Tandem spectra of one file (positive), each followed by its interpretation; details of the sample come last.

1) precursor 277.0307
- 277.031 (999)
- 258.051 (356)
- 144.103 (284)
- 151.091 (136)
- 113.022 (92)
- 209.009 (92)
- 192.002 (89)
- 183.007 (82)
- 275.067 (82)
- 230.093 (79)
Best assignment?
Ion formula probably C8H14KO8+. Another ion of the same compound would help confirm this. Retention 18 s.

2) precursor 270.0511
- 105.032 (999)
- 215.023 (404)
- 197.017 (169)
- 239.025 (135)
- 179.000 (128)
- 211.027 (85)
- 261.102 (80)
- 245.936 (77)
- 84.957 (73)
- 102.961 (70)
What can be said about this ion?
Ranked ion formulas (unconfirmed): C8H11F3N3O2S+ (score 0.15, explains 57%). Retention 194 s.

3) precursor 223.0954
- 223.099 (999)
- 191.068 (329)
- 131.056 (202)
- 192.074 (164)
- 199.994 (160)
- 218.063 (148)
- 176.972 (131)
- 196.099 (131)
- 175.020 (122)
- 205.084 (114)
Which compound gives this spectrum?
Losses from the precursor: H2O to 205.084, CH4O to 191.068. Retention 220 s.

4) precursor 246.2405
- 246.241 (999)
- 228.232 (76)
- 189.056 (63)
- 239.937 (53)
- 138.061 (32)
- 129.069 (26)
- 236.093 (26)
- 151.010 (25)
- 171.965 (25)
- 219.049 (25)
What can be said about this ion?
Composition C14H32NO2+; not identified further. This scan alone may not settle the call. Retention 251 s.

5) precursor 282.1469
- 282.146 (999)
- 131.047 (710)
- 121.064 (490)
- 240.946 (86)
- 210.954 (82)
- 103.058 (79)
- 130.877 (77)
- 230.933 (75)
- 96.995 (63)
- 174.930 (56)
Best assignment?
Ion formula probably C18H20NO2+. This scan alone may not settle the call. Retention 270 s.

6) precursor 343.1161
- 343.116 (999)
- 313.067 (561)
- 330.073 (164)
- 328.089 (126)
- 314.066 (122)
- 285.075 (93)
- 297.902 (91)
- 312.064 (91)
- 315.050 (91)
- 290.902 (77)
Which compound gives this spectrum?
Composition C19H19O6+; not identified further. This scan alone may not settle the call. Retention 296 s.

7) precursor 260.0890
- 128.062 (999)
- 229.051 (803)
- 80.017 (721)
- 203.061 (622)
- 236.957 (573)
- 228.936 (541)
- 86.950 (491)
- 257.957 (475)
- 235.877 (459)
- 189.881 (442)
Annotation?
Ion formula probably C14H14NO4+. This scan alone may not settle the call. Retention 898 s.

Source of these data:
Species: Citrus sinensis
Mass spectrometer: maXis 4G
Preparation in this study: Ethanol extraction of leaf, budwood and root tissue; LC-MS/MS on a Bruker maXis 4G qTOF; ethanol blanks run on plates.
Genotype: rootstock Sour Orange
Health: Sick
Setting: orchard grove
Material: Budwood
Strain: Parson Brown scion
Disease rating: 3
Extract: ethanol
Project: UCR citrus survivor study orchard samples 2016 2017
